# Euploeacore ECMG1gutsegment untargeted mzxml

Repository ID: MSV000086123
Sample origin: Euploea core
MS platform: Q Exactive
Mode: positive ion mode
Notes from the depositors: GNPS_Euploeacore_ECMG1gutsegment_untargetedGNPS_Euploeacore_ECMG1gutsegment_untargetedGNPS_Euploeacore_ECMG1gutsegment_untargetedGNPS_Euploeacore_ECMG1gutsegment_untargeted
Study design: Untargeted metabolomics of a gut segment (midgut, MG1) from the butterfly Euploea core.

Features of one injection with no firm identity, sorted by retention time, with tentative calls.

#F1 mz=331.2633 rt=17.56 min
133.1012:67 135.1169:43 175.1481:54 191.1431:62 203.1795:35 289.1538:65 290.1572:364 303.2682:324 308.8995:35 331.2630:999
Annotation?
The ion is C22H35O2+.
Peak assignments: 331.2630 C22H35O2+ precursor; 303.2682 C21H35O+ (CO lost); 203.1795 C15H23+; 191.1431 C13H19O+; 175.1481 C13H19+; 135.1169 C10H15+; 133.1012 C10H13+

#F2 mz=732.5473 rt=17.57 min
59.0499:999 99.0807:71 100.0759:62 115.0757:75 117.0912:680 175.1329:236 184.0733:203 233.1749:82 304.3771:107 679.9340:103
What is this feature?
Likely PPG (12), CC(O)COC(C)COC(C)COC(C)COC(C)COC(C)COC(C)COC(C)COC(C)COC(C)COC(C)COC(C)CO (C36H74O13, [M+NH4]+).
Chance of each structure for C36H74O13 [M+NH4]+: PPG (12), CC(O)COC(C)COC(C)COC(C)COC(C)COC(C)COC(C)COC(C)COC(C)COC(C)COC(C)COC(C)CO (89%); something else (11%)
Peak assignments: 233.1749 C12H25O4+; 184.0733 C9H12O4+•; 175.1329 C9H19O3+; 117.0912 C6H13O2+; 115.0757 C6H11O2+; 99.0807 C6H11O+; 59.0499 C3H7O+

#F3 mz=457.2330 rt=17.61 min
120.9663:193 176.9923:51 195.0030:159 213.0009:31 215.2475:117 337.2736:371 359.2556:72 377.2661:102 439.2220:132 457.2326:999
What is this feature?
The ion is C21H39NaO7P+.

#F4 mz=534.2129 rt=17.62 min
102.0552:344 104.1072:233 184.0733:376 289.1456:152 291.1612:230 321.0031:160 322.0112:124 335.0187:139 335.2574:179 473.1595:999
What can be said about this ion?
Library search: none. Formula candidates: C30H32NO8+ 0.39. By mass alone: 104.1072 C5H14NO+, 102.0552 C4H8NO2+.

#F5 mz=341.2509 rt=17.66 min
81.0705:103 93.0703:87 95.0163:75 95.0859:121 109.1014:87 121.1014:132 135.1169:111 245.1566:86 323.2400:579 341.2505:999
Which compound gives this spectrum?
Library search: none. Formula candidates: C20H37O2S+ 0.35. Mass differences fit H2O to 323.2400. By mass alone: 135.1169 C10H15+, 121.1014 C9H13+, 109.1014 C8H13+, 95.0859 C7H11+, 93.0703 C7H9+, 81.0705 C6H9+.

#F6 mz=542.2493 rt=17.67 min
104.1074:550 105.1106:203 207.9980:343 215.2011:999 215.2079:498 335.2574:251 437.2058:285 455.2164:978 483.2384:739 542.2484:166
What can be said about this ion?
Tentatively the lipid LPS 18:3 (C24H42NO9P, [M+Na]+). Another ion of the same compound would help confirm this.
Peak assignments: 542.2484 C24H42NNaO9P+ precursor; 455.2164 C21H37NaO7P+ (C3H5NO2 lost); 437.2058 C21H35NaO6P+; 215.2011 C13H27O2+; 207.9980 C3H8NNaO6P+; 104.1074 C5H14NO+

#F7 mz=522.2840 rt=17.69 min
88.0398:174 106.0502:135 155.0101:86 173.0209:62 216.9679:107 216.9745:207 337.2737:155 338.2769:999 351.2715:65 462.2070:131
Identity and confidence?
The ion is C24H45NO9P+.

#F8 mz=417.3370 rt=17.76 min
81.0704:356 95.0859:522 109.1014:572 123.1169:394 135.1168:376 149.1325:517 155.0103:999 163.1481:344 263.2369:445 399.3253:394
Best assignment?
The ion is C27H45O3+.
Peak assignments: 399.3253 C27H43O2+ (H2O lost); 263.2369 C18H31O+; 163.1481 C12H19+; 149.1325 C11H17+; 135.1168 C10H15+; 123.1169 C9H15+; 109.1014 C8H13+; 95.0859 C7H11+; 81.0704 C6H9+

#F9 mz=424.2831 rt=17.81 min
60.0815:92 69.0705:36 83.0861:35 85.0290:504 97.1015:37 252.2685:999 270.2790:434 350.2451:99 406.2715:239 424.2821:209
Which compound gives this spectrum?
Tentatively the lipid LPE O-15:1 (C20H42NO6P, [M+H]+).
Peak assignments: 424.2821 C20H43NO6P+ precursor; 406.2715 C20H41NO5P+ (H2O lost); 350.2451 C17H37NO4P+ (C3H6O2 lost); 270.2790 C17H36NO+; 252.2685 C17H34N+; 85.0290 C4H5O2+; 60.0815 C3H10N+

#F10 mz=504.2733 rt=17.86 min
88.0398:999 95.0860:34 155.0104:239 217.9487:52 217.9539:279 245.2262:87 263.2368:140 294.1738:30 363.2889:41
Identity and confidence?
Tentatively the lipid LPS 18:2 (C24H44NO9P, [M+H-H2O]+). Another ion of the same compound would help confirm this.
Peak assignments: 363.2889 C23H39O3+; 263.2368 C18H31O+; 245.2262 C18H29+; 155.0104 C3H8O5P+; 88.0398 C3H6NO2+

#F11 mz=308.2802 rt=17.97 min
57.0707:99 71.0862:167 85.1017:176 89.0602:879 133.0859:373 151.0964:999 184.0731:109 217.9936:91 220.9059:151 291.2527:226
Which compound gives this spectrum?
[M+NH4]+ of C16H34O4; a weak lead is 2-[2-(2-decoxyethoxy)ethoxy]ethanol, CCCCCCCCCCOCCOCCOCCO or something close to it.
Chance of each structure for C16H34O4 [M+NH4]+: 2-[2-(2-decoxyethoxy)ethoxy]ethanol, CCCCCCCCCCOCCOCCOCCO (53%); 2-[2-[2-(8-methylnonoxy)ethoxy]ethoxy]ethanol, CC(C)CCCCCCCOCCOCCOCCO (11%); something else (36%)
Peak assignments: 291.2527 C16H35O4+ (NH3 lost); 151.0964 C6H15O4+; 85.1017 C6H13+; 71.0862 C5H11+; 57.0707 C4H9+

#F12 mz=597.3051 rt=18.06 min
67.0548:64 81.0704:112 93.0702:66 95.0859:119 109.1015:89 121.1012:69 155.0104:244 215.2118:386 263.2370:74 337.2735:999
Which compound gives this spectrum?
Tentatively the lipid LPI 18:2 (C27H49O12P, [M+H]+).
Peak assignments: 337.2735 C21H37O3+; 263.2370 C18H31O+; 155.0104 C3H8O5P+; 121.1012 C9H13+; 109.1015 C8H13+; 95.0859 C7H11+; 93.0702 C7H9+; 81.0704 C6H9+; 67.0548 C5H7+

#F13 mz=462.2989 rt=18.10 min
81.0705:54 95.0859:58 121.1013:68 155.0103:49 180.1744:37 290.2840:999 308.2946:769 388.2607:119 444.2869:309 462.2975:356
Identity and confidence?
Probably LPE O-18:3, C23H44NO6P, as [M+H]+.
Peak assignments: 462.2975 C23H45NO6P+ precursor; 444.2869 C23H43NO5P+ (H2O lost); 388.2607 C20H39NO4P+ (C3H6O2 lost); 308.2946 C20H38NO+; 290.2840 C20H36N+; 155.0103 C3H8O5P+; 121.1013 C9H13+; 95.0859 C7H11+; 81.0705 C6H9+

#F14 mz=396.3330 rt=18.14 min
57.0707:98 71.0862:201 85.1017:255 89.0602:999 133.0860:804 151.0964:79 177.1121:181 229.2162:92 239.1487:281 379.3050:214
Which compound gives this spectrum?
[M+NH4]+ of C20H42O6; a weak lead is 2-[2-[2-[2-(2-decoxyethoxy)ethoxy]ethoxy]ethoxy]ethanol, CCCCCCCCCCOCCOCCOCCOCCOCCO or something close to it.
Chance of each structure for C20H42O6 [M+NH4]+: 2-[2-[2-[2-(2-decoxyethoxy)ethoxy]ethoxy]ethoxy]ethanol, CCCCCCCCCCOCCOCCOCCOCCOCCO (52%); CCCCC(C)CCCCOCCOCCOCCOCCOCCO (6%); CCCCCCC(C)CCOCCOCCOCCOCCOCCO (5%); CC(C)CCCCCCCOCCOCCOCCOCCOCCO (4%); CCCCCC(C)CCCOCCOCCOCCOCCOCCO (4%); something else (29%)
Peak assignments: 379.3050 C20H43O6+ (NH3 lost); 239.1487 C10H23O6+; 177.1121 C8H17O4+; 151.0964 C6H15O4+; 133.0860 C6H13O3+; 89.0602 C4H9O2+; 85.1017 C6H13+; 71.0862 C5H11+; 57.0707 C4H9+

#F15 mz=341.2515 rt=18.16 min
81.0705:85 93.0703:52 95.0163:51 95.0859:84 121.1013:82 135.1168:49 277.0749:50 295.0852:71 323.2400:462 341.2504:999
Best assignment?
Best ion formula, uncertain: C20H37O2S+.
Chance of each structure for C20H36O2S [M+H]+: 10-(3-octylthiiran-2-yl)dec-8-enoic acid, CCCCCCCCC1SC1CC=CCCCCCCC(=O)O (8%); 2-(2-sulfanylethyl)octadeca-9,12-dienoic acid, CCCCCC=CCC=CCCCCCCC(CCS)C(=O)O (7%); something else (85%)
Peak assignments: 341.2504 C20H37O2S+ precursor; 323.2400 C20H35OS+ (H2O lost); 135.1168 C10H15+; 121.1013 C9H13+; 95.0859 C7H11+; 95.0163 C2H7O2S+; 93.0703 C7H9+; 81.0705 C6H9+

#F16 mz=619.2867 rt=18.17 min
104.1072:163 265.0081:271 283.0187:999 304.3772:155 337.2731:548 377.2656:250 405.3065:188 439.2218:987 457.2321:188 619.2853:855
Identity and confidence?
Tentatively the lipid LPI 18:2 (C27H49O12P, [M+Na]+).
Peak assignments: 619.2853 C27H49NaO12P+ precursor; 457.2321 C21H39NaO7P+; 439.2218 C21H37NaO6P+; 377.2656 C21H38NaO4+; 283.0187 C6H13NaO9P+; 265.0081 C6H11NaO8P+

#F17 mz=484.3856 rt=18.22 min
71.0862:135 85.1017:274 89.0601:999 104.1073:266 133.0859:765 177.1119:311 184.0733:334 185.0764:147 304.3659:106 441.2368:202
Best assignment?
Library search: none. Formula: undetermined. By mass alone: 104.1073 C5H14NO+, 89.0601 C4H9O2+, 85.1017 C6H13+, 71.0862 C5H11+.

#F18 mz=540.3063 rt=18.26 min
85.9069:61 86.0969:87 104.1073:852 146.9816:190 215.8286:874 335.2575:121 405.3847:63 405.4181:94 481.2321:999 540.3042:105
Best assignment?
Tentatively the lipid LPC 18:3 (C26H48NO7P, [M+Na]+).
Peak assignments: 540.3042 C26H48NNaO7P+ precursor; 481.2321 C23H39NaO7P+ (C3H9N lost); 146.9816 C2H5NaO4P+; 104.1073 C5H14NO+; 86.0969 C5H12N+

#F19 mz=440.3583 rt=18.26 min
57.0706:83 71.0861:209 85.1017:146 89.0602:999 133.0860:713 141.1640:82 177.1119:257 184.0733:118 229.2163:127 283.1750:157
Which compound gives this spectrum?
[M+NH4]+ of C22H46O7; a weak lead is CCCCCCCCCCOCCOCCOCCOCCOCCOCCO or something close to it.
Chance of each structure for C22H46O7 [M+NH4]+: CCCCCCCCCCOCCOCCOCCOCCOCCOCCO (61%); CC(C)CCCCCCCOCCOCCOCCOCCOCCOCCO (6%); something else (33%)
Peak assignments: 283.1750 C12H27O7+; 229.2163 C14H29O2+; 177.1119 C8H17O4+; 141.1640 C10H21+; 133.0860 C6H13O3+; 89.0602 C4H9O2+; 85.1017 C6H13+; 71.0861 C5H11+; 57.0706 C4H9+

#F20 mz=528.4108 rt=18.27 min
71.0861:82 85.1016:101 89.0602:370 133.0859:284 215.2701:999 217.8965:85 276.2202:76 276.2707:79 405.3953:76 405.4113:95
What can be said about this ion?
Ion C26H58NO9+, likely [M+NH4]+ of C26H54O9; structure open. Some main peaks are unassigned, so the spectrum may be mixed.

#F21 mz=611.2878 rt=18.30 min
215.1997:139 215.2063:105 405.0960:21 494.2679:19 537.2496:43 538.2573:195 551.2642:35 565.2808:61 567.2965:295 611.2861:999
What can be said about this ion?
Best ion formula, uncertain: C35H39N4O6+.
Chance of each structure for C35H38N4O6 [M+H]+: C=CC1=C(C)C(C=c2[nH]c(=Cc3[nH]c(C=C4NC(=O)C(C)=C4C=C)c(C)c3CCC(=O)OC)c(CCC(=O)OC)c2C)=NC1=O (22%); C=Cc1c(C)c2cc3nc(c(CC(=O)O)c4[nH]c(c(C)c5nc(cc1[nH]2)C(C)=C5CC)c(C)c4C(=O)O)C(CCC(=O)O)C3C (5%); C=CC1=C(C)c2cc3nc(c(CC(=O)O)c4[nH]c(cc5[nH]c(cc1n2)c(C)c5CC)c(C)c4C(=O)O)C(CCC(=O)O)C3CC (4%); C=Cc1c(C)c2cc3nc(c(CC(=O)OC)c4nc(cc5[nH]c(cc1[nH]2)c(C)c5CC)C(C)=C4C(=O)O)C(CCC(=O)O)C3C (4%); something else (65%)
Peak assignments: 611.2861 C35H39N4O6+ precursor; 567.2965 C34H39N4O4+ (CO2 lost); 565.2808 C34H37N4O4+ (CH2O2 lost); 551.2642 C33H35N4O4+ (C2H4O2 lost); 538.2573 C34H36NO5+ (CH3N3O lost); 537.2496 C32H33N4O4+ (C3H6O2 lost)

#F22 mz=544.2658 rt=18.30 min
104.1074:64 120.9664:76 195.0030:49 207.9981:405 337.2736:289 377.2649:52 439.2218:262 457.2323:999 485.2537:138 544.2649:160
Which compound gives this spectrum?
Probably LPS 18:2, C24H44NO9P, as [M+Na]+.
Peak assignments: 544.2649 C24H44NNaO9P+ precursor; 457.2323 C21H39NaO7P+ (C3H5NO2 lost); 439.2218 C21H37NaO6P+; 377.2649 C21H38NaO4+; 337.2736 C21H37O3+; 207.9981 C3H8NNaO6P+; 195.0030 C3H9NaO6P+; 104.1074 C5H14NO+

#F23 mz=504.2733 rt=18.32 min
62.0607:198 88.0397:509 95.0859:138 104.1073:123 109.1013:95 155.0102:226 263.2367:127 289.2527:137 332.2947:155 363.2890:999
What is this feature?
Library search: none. Formula: undetermined. By mass alone: 109.1013 C8H13+, 104.1073 C5H14NO+, 95.0859 C7H11+, 88.0397 C3H6NO2+, 62.0607 C2H8NO+.

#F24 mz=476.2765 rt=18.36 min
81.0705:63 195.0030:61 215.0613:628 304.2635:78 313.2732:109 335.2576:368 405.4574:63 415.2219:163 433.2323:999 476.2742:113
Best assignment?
Probably LPE 16:0, C21H44NO7P, as [M+Na]+.
Peak assignments: 476.2742 C21H44NNaO7P+ precursor; 433.2323 C19H39NaO7P+ (C2H5N lost); 415.2219 C19H37NaO6P+ (C2H7NO lost); 335.2576 C19H36NaO3+; 313.2732 C19H37O3+; 304.2635 C20H34NO+; 195.0030 C3H9NaO6P+; 81.0705 C6H9+

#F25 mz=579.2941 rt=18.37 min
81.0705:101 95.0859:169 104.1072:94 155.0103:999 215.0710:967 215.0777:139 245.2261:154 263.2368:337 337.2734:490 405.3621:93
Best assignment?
Tentatively the lipid LPI 18:2 (C27H49O12P, [M+H-H2O]+).
Peak assignments: 337.2734 C21H37O3+; 263.2368 C18H31O+; 245.2261 C18H29+; 215.0710 C13H11O3+; 155.0103 C3H8O5P+; 95.0859 C7H11+; 81.0705 C6H9+

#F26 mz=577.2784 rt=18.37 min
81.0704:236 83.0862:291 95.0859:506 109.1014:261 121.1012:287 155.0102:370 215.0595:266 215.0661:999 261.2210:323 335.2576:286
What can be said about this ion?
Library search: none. Formula: undetermined. By mass alone: 121.1012 C9H13+, 109.1014 C8H13+, 95.0859 C7H11+, 83.0862 C6H11+, 81.0704 C6H9+.

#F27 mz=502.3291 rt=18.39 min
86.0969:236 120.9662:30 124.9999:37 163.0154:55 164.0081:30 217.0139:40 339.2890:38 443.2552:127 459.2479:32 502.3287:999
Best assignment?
Best ion formula, uncertain: C26H49NO6P+.
Peak assignments: 502.3287 C26H49NO6P+ precursor; 443.2552 C23H40O6P+ (C3H9N lost); 339.2890 C21H39O3+; 163.0154 C5H8O4P+; 124.9999 C2H6O4P+; 86.0969 C5H12N+

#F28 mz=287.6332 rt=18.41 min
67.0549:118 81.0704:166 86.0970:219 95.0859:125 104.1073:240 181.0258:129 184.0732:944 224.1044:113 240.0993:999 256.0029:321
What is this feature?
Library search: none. Formula: undetermined. By mass alone: 86.0970 C5H12N+, 81.0704 C6H9+, 67.0549 C5H7+.

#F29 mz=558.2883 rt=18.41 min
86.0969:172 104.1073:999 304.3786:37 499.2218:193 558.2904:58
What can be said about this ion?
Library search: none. Formula candidates: C31H44NO6S+ 0.11. By mass alone: 104.1073 C5H14NO+, 86.0969 C5H12N+.

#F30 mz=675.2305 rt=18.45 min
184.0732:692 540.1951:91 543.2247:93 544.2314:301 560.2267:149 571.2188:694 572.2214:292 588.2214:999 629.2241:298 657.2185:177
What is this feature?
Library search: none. Formula: undetermined. Mass differences fit H2O to 657.2185, CH2O2 to 629.2241.

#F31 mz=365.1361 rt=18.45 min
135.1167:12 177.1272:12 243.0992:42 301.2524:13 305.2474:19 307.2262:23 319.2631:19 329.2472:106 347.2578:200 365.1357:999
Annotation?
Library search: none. Formula: undetermined. By mass alone: 135.1167 C10H15+.

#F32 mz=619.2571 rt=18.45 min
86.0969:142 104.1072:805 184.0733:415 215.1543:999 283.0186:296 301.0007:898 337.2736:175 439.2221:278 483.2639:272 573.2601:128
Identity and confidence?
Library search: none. Formula: undetermined. By mass alone: 104.1072 C5H14NO+, 86.0969 C5H12N+.

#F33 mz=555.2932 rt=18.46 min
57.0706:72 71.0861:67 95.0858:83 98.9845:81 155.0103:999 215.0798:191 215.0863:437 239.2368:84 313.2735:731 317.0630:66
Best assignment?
Probably LPI 16:0, C25H49O12P, as [M+H-H2O]+.
Peak assignments: 317.0630 C9H18O10P+; 313.2735 C19H37O3+; 239.2368 C16H31O+; 215.0863 C17H11+; 155.0103 C3H8O5P+; 98.9845 H4O4P+; 95.0858 C7H11+; 71.0861 C5H11+; 57.0706 C4H9+

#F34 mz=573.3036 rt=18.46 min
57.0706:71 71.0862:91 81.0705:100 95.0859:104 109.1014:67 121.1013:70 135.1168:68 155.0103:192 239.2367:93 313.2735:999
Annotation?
Tentatively the lipid LPI 16:0 (C25H49O12P, [M+H]+). Another ion of the same compound would help confirm this.
Peak assignments: 313.2735 C19H37O3+; 239.2367 C16H31O+; 155.0103 C3H8O5P+; 135.1168 C10H15+; 121.1013 C9H13+; 109.1014 C8H13+; 95.0859 C7H11+; 81.0705 C6H9+; 71.0862 C5H11+; 57.0706 C4H9+
